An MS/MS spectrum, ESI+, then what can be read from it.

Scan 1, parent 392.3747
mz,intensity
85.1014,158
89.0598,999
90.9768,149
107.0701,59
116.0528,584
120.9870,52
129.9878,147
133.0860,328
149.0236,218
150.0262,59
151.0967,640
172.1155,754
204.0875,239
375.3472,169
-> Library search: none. No formula scored well. Neutral losses: NH3 to 375.3472. Small ions: 107.0701 C4H11O3+, 89.0598 C4H9O2+, 85.1014 C6H13+. tR 11.9 min.

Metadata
Source given for the study: environmental samples
Instrument: Q Exactive
Preparation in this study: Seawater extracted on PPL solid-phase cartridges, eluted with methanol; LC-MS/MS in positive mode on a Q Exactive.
Material: seawater dissolved organic matter
Extract: PPL solid-phase extraction
Method: positive mode
Title: Marine DOM Hawaii K-Bay Survey
Accession: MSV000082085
